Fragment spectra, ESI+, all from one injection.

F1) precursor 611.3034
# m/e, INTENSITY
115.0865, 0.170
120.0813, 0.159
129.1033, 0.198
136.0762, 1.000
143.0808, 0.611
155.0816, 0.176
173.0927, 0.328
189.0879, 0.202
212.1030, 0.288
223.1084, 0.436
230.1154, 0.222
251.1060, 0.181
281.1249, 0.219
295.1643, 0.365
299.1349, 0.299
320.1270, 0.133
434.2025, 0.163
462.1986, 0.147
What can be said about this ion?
Likely formula C27H42N6O10 ([M+H]+, ion C27H43N6O10+). Likely class: Polypeptides. RT = 207 s.
Peaks:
  462.1986 C21H28N5O7+
  281.1249 C12H17N4O4+
  223.1084 C11H15N2O3+
  212.1030 C9H14N3O3+
  173.0927 C7H13N2O3+
  155.0816 C7H11N2O2+
  143.0808 C6H11N2O2+
  136.0762 C8H10NO+
  129.1033 C6H13N2O+
  120.0813 C8H10N+
  115.0865 C5H11N2O+

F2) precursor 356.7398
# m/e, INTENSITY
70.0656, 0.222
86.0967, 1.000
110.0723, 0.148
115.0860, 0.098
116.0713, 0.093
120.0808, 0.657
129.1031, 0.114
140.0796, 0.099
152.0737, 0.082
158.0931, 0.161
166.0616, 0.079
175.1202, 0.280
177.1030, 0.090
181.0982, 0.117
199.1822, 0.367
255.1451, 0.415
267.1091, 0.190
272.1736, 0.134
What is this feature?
Low-mass fragments fit 129.1031 C6H13N2O+, 120.0808 C8H10N+, 116.0713 C5H10NO2+, 86.0967 C5H12N+, 70.0656 C4H8N+. Formula: undetermined. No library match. RT = 208 s

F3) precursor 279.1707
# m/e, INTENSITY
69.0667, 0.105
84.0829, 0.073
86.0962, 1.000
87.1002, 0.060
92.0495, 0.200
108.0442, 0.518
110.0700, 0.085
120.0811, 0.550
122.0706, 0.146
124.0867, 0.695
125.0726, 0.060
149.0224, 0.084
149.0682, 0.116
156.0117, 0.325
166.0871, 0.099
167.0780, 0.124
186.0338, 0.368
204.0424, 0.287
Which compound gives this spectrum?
Tentatively H-Ile-Phe, CCC(C)C(N)C(=O)NC(Cc1ccccc1)C(=O)O or a related isomer (C15H22N2O3, [M+H]+). Likely class: Carboxylic acids and derivatives. RT = 209 s.
Structure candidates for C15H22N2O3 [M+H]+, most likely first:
  H-Ile-Phe, CCC(C)C(N)C(=O)NC(Cc1ccccc1)C(=O)O: 0.26
  H-Leu-Phe-OH, CC(C)CC(N)C(=O)NC(Cc1ccccc1)C(=O)O: 0.07
  something else: 0.67
Peaks:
  166.0871 C9H12NO2+
  120.0811 C8H10N+
  108.0442 C6H6NO+
  92.0495 C6H6N+
  86.0962 C5H12N+

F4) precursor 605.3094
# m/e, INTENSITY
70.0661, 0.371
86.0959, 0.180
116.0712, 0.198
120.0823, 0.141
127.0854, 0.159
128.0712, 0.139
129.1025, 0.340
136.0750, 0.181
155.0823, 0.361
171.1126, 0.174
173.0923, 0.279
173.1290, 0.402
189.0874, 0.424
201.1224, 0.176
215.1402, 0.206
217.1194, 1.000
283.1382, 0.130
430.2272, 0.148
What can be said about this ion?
Low-mass fragments fit 173.1290 C8H17N2O2+, 173.0923 C7H13N2O3+, 129.1025 C6H13N2O+, 128.0712 C6H10NO2+, 116.0712 C5H10NO2+, 86.0959 C5H12N+. Formula: undetermined. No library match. RT = 209 s

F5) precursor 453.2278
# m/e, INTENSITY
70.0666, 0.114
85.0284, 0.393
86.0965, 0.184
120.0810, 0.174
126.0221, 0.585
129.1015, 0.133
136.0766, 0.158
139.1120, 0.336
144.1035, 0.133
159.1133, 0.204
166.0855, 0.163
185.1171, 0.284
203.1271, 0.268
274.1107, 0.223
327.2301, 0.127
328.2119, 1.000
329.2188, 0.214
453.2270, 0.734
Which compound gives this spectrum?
Likely formula C19H36N2O8S ([M+H]+, ion C19H37N2O8S+). RT = 210 s.
Structure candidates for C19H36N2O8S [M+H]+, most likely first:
  C[N+](C)(C)CC(CC(=O)[O-])OC(=O)CCCCCCCCC(=O)NCCS(=O)(=O)O (in silico): 0.21
  something else: 0.79
Peaks:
  453.2270 C19H37N2O8S+ (precursor)
  328.2119 C17H30NO5+
  274.1107 C12H20NO4S+
  203.1271 C10H19O4+
  185.1171 C10H17O3+
  166.0855 C9H12NO2+
  159.1133 C7H15N2O2+
  139.1120 C9H15O+
  136.0766 C8H10NO+
  129.1015 C6H13N2O+
  126.0221 C2H8NO3S+
  120.0810 C8H10N+
  86.0965 C5H12N+
  85.0284 C4H5O2+

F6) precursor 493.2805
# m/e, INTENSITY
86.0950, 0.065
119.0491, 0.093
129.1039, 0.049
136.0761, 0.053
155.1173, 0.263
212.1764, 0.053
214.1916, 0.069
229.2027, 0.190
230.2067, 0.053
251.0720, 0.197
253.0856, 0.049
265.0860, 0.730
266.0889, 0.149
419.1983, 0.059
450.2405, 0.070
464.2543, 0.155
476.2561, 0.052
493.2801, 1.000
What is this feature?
Tentatively O=C1CC2NCCCNCCCCN(CCCN1)C(=O)C1c3c(cccc32)OC1c1ccc(O)cc1 or a related isomer (C28H36N4O4, [M+H]+). RT = 210 s.
Structure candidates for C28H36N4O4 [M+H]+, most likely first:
  O=C1C2c3cc(ccc3OC2c2ccc(O)cc2)C2CC(O)=NCCCN1CCCCNCCCN2: 0.27
  O=C1CC2NCCCNCCCCN(CCCN1)C(=O)C=Cc1ccc(O)c(c1)Oc1ccc2cc1: 0.15
  O=C1CC2NCCCNCCCCN(CCCN1)C(=O)C1c3c(cccc32)OC1c1ccc(O)cc1: 0.14
  something else: 0.44
Peaks:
  493.2801 C28H37N4O4+ (precursor)
  476.2561 C28H34N3O4+ (loss of NH3)
  464.2543 C27H34N3O4+ (loss of CH3N)
  450.2405 C26H32N3O4+ (loss of C2H5N)
  419.1983 C25H27N2O4+ (loss of C3H10N2)
  265.0860 C17H13O3+
  253.0856 C16H13O3+
  229.2027 C11H25N4O+
  214.1916 C11H24N3O+
  212.1764 C11H22N3O+
  155.1173 C8H15N2O+
  136.0761 C8H10NO+
  119.0491 C8H7O+

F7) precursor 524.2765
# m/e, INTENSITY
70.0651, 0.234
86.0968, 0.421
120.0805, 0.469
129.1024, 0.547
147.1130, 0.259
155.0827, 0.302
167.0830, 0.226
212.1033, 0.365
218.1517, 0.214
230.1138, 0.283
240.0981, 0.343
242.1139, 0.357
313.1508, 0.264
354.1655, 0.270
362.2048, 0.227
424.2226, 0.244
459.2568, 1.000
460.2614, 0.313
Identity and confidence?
Low-mass fragments fit 147.1130 C6H15N2O2+, 129.1024 C6H13N2O+, 120.0805 C8H10N+, 86.0968 C5H12N+, 70.0651 C4H8N+. Formula: undetermined. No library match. RT = 211 s

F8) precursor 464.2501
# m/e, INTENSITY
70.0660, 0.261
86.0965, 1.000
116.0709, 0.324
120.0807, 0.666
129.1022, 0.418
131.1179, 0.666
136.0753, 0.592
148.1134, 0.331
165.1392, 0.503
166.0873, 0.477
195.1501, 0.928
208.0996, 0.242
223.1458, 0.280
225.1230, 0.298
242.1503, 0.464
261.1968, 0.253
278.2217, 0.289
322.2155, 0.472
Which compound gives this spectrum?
Likely formula C22H33N5O6 ([M+H]+, ion C22H34N5O6+). RT = 212 s.
Structure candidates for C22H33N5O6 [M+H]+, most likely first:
  CC(C)CC(N)C(=O)NC(CCC(N)=O)C(=O)NCC(=O)NC(Cc1ccccc1)C(=O)O (in silico): 0.08
  CCC(C)C(N)C(=O)NC(CCC(N)=O)C(=O)NCC(=O)NC(Cc1ccccc1)C(=O)O (in silico): 0.03
  something else: 0.89
Peaks:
  261.1968 C16H25N2O+
  242.1503 C11H20N3O3+
  225.1230 C11H17N2O3+
  208.0996 C14H12N2+•
  195.1501 C11H19N2O+
  166.0873 C9H12NO2+
  165.1392 C10H17N2+
  136.0753 C8H10NO+
  131.1179 C6H15N2O+
  129.1022 C6H13N2O+
  120.0807 C8H10N+
  116.0709 C5H10NO2+
  86.0965 C5H12N+
  70.0660 C4H8N+

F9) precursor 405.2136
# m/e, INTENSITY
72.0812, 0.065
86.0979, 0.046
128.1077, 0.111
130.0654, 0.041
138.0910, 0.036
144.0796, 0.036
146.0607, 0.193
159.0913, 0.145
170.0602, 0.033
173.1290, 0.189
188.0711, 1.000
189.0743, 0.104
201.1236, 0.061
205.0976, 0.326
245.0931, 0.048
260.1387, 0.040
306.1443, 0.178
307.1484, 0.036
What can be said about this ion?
[M+H]+ of C20H28N4O5; probably CC(C)C(N)C(=O)NC(C(=O)NC(Cc1c[nH]c2ccccc12)C(=O)O)C(C)O or a near isomer. Likely class: Polypeptides. RT = 213 s.
Structure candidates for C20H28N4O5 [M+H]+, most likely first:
  CC(C)C(N)C(=O)NC(C(=O)NC(Cc1c[nH]c2ccccc12)C(=O)O)C(C)O: 0.73
  something else: 0.27
Peaks:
  306.1443 C15H20N3O4+ (loss of C5H9NO)
  245.0931 C13H13N2O3+
  205.0976 C11H13N2O2+
  201.1236 C9H17N2O3+
  188.0711 C11H10NO2+
  173.1290 C8H17N2O2+
  159.0913 C10H11N2+
  146.0607 C9H8NO+
  130.0654 C9H8N+
  128.1077 C7H14NO+
  72.0812 C4H10N+

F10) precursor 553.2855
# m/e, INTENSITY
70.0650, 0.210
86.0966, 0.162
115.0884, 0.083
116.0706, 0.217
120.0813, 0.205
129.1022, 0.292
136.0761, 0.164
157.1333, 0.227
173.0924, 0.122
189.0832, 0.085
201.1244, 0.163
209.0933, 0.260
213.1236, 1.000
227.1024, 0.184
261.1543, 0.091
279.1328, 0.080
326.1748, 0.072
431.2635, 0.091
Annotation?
Low-mass fragments fit 173.0924 C7H13N2O3+, 136.0761 C8H10NO+, 129.1022 C6H13N2O+, 120.0813 C8H10N+, 116.0706 C5H10NO2+, 86.0966 C5H12N+, 70.0650 C4H8N+. Formula: undetermined. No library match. RT = 214 s

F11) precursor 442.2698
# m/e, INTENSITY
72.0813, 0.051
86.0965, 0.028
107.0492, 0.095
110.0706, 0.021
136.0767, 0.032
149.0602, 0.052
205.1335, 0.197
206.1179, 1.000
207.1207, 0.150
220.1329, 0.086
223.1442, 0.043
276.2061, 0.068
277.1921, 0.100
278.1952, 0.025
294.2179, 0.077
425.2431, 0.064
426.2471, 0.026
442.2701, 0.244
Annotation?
Likely formula C25H35N3O4 ([M+H]+, ion C25H36N3O4+). RT = 214 s.
Structure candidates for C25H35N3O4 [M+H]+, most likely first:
  NCCCCN(CCCNC(=O)CCc1ccc(O)cc1)C(=O)CCc1ccc(O)cc1 (in silico): 0.11
  O=C(CCc1ccc(O)cc1)NCCCCNCCCNC(=O)CCc1ccc(O)cc1 (in silico): 0.05
  something else: 0.84
Peaks:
  442.2701 C25H36N3O4+ (precursor)
  425.2431 C25H33N2O4+ (loss of NH3)
  294.2179 C16H28N3O2+
  277.1921 C16H25N2O2+
  223.1442 C12H19N2O2+
  220.1329 C13H18NO2+
  206.1179 C12H16NO2+
  205.1335 C12H17N2O+
  149.0602 C9H9O2+
  107.0492 C7H7O+
  72.0813 C4H10N+

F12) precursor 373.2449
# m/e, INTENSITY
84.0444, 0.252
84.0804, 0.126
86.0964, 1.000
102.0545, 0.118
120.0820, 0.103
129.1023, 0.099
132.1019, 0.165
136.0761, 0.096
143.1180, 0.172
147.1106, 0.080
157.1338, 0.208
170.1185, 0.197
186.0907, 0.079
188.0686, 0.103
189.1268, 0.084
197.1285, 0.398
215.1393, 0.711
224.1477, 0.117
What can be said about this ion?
Best ion formula, uncertain: C17H33N4O5+. This ion alone may not settle the call. RT = 215 s.
Peaks:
  215.1393 C10H19N2O3+
  197.1285 C10H17N2O2+
  189.1268 C13H17O+
  186.0907 C12H12NO+
  170.1185 C9H16NO2+
  157.1338 C8H17N2O+
  143.1180 C7H15N2O+
  136.0761 C8H10NO+
  132.1019 C6H14NO2+
  129.1023 C6H13N2O+
  102.0545 C4H8NO2+
  86.0964 C5H12N+
  84.0804 C5H10N+
  84.0444 C4H6NO+

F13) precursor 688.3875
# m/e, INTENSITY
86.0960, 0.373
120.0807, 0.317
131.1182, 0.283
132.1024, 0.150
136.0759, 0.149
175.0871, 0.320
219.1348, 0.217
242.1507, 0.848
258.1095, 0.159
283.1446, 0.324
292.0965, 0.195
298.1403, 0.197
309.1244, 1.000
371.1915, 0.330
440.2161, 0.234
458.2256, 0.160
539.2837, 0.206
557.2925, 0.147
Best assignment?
Best ion formula, uncertain: C30H54N7O11+. RT = 216 s.
Peaks:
  557.2925 C24H41N6O9+
  458.2256 C19H32N5O8+
  309.1244 C18H17N2O3+
  292.0965 C18H14NO3+
  283.1446 C17H19N2O2+
  242.1507 C11H20N3O3+
  175.0871 C10H11N2O+
  136.0759 C8H10NO+
  132.1024 C6H14NO2+
  131.1182 C6H15N2O+
  120.0807 C8H10N+
  86.0960 C5H12N+

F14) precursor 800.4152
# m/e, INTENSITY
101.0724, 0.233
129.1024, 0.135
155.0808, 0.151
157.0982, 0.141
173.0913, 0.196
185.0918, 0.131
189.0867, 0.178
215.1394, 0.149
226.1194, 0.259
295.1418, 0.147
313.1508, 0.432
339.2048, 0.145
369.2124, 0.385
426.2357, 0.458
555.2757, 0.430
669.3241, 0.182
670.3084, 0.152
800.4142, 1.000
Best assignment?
Best ion formula, uncertain: C34H58N9O13+. RT = 218 s.
Peaks:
  800.4142 C34H58N9O13+ (precursor)
  339.2048 C17H23N8+
  295.1418 C14H15N8+
  226.1194 C10H16N3O3+
  215.1394 C10H19N2O3+
  189.0867 C7H13N2O4+
  185.0918 C8H13N2O3+
  157.0982 C7H13N2O2+
  155.0808 C7H11N2O2+
  129.1024 C6H13N2O+

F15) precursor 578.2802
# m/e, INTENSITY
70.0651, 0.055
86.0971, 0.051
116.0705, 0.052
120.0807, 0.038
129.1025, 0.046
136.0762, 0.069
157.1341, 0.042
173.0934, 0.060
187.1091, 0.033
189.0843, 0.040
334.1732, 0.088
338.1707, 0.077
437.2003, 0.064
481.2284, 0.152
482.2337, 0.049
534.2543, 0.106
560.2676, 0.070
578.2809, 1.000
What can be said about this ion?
Best ion formula, uncertain: C25H41N5NaO9+. RT = 220 s.
Peaks:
  578.2809 C25H41N5NaO9+ (precursor)
  560.2676 C25H39N5NaO8+ (loss of H2O)
  437.2003 C18H30N4NaO7+
  338.1707 C16H24N3O5+
  189.0843 C5H14N2NaO4+
  187.1091 C11H16NaO+
  173.0934 C10H14NaO+
  157.1341 C8H17N2O+
  136.0762 C8H10NO+
  129.1025 C6H13N2O+
  120.0807 C8H10N+
  116.0705 C5H10NO2+
  86.0971 C5H12N+
  70.0651 C4H8N+

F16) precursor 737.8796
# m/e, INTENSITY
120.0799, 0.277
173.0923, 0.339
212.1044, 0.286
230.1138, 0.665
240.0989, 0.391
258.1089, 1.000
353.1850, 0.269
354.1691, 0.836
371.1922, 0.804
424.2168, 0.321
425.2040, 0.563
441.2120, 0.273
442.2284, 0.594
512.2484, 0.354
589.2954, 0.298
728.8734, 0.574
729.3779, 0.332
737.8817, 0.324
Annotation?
Low-mass fragments fit 173.0923 C7H13N2O3+. Formula: undetermined. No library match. RT = 220 s

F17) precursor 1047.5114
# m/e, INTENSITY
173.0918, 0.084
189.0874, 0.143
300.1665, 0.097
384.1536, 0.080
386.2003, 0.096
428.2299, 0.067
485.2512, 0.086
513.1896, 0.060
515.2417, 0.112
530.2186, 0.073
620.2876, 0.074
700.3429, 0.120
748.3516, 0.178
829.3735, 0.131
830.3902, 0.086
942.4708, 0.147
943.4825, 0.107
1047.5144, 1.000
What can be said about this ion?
Tentatively Bremelanotide, CCCCC(NC(C)=O)C(=O)NC1CC(=O)NCCCCC(C(=O)O)NC(=O)C(Cc2c[nH]c3ccccc23)NC(=O)C(CCCNC(=N)N)NC(=O)C(Cc2ccccc2)NC(=O)C(Cc2cnc[nH]2)NC1=O or a related isomer (C50H68N14O10, [M+Na]+). RT = 220 s.
Structure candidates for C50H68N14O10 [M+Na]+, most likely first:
  Bremelanotide, CCCCC(NC(C)=O)C(=O)NC1CC(=O)NCCCCC(C(=O)O)NC(=O)C(Cc2c[nH]c3ccccc23)NC(=O)C(CCCNC(=N)N)NC(=O)C(Cc2ccccc2)NC(=O)C(Cc2cnc[nH]2)NC1=O: 0.58
  something else: 0.42
Peaks:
  1047.5144 C50H68N14NaO10+ (precursor)
  189.0874 C7H13N2O4+
  173.0918 C7H13N2O3+

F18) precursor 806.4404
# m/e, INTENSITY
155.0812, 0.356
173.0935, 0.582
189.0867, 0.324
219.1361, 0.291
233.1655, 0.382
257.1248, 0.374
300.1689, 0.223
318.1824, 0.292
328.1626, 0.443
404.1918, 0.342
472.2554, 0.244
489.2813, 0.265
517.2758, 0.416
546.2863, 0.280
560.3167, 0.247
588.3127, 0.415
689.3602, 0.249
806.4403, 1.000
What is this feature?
Best ion formula, uncertain: C37H60N9O11+. RT = 223 s.
Peaks:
  806.4403 C37H60N9O11+ (precursor)
  689.3602 C32H49N8O9+
  546.2863 C17H40N9O11+
  318.1824 C17H24N3O3+
  300.1689 C13H18N9+
  257.1248 C10H17N4O4+
  233.1655 C14H21N2O+
  219.1361 C10H15N6+
  189.0867 C7H13N2O4+
  155.0812 C7H11N2O2+

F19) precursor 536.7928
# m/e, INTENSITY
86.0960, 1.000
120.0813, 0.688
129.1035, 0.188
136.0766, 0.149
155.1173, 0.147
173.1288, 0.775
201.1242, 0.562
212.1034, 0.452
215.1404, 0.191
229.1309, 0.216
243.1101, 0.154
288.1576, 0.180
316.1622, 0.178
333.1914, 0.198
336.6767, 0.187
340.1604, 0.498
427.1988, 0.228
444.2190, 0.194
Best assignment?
Low-mass fragments fit 173.1288 C8H17N2O2+, 120.0813 C8H10N+, 86.0960 C5H12N+. Formula: undetermined. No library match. RT = 225 s

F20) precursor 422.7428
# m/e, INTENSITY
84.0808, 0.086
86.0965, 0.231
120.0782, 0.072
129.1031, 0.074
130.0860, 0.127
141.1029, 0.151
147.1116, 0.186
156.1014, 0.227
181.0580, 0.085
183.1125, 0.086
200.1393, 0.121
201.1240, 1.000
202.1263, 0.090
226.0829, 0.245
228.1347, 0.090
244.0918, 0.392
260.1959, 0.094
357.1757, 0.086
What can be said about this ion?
Low-mass fragments fit 141.1029 C7H13N2O+, 129.1031 C6H13N2O+, 86.0965 C5H12N+, 84.0808 C5H10N+. Formula: undetermined. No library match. RT = 225 s

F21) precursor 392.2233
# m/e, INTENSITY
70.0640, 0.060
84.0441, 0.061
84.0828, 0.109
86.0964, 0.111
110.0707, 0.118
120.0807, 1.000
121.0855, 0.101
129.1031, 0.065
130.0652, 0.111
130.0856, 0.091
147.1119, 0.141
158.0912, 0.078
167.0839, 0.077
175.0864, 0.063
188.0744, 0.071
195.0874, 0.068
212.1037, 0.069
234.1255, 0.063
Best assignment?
Low-mass fragments fit 130.0652 C9H8N+, 129.1031 C6H13N2O+, 120.0807 C8H10N+, 86.0964 C5H12N+, 84.0441 C4H6NO+. Formula: undetermined. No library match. RT = 225 s

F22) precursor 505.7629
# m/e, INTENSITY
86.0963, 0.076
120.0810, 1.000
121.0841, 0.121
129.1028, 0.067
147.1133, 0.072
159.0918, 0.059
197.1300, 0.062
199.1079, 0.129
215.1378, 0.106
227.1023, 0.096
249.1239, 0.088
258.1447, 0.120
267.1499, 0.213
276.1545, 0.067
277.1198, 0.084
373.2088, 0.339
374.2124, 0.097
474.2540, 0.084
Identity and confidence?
Low-mass fragments fit 159.0918 C10H11N2+, 147.1133 C6H15N2O2+, 129.1028 C6H13N2O+, 120.0810 C8H10N+, 86.0963 C5H12N+. Formula: undetermined. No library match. RT = 227 s

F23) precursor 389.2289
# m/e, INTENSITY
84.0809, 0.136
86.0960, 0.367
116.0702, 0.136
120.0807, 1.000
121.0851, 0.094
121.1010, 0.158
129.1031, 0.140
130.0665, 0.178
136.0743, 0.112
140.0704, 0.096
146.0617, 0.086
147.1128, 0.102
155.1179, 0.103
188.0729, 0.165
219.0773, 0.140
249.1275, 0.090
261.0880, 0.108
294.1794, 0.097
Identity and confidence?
Low-mass fragments fit 155.1179 C8H15N2O+, 147.1128 C6H15N2O2+, 129.1031 C6H13N2O+, 121.1010 C9H13+, 120.0807 C8H10N+, 116.0702 C5H10NO2+, 86.0960 C5H12N+, 84.0809 C5H10N+. Formula: undetermined. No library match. RT = 227 s

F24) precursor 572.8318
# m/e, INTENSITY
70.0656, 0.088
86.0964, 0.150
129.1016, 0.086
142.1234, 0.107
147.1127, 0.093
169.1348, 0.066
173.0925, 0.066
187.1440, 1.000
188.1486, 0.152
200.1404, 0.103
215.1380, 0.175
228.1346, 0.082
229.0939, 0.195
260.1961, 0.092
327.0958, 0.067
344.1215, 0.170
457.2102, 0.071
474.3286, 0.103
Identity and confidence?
Low-mass fragments fit 173.0925 C7H13N2O3+, 147.1127 C6H15N2O2+, 142.1234 C8H16NO+, 86.0964 C5H12N+, 70.0656 C4H8N+. Formula: undetermined. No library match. RT = 228 s

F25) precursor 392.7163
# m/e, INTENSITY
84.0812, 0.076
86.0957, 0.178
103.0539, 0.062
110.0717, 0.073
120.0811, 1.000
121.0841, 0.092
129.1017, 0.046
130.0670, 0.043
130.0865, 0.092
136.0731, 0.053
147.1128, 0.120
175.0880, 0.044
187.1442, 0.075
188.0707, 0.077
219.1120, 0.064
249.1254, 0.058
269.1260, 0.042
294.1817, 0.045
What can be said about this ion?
Low-mass fragments fit 147.1128 C6H15N2O2+, 130.0865 C6H12NO2+, 120.0811 C8H10N+, 103.0539 C8H7+, 84.0812 C5H10N+. Formula: undetermined. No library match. RT = 229 s

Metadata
Source: Acinonyx jubatus
Mass spectrometer: maXis
Health: unhealthy
Material: feces
Method: C18 positive ESI maXis
Treatment: original diet (Special Beef)
Title: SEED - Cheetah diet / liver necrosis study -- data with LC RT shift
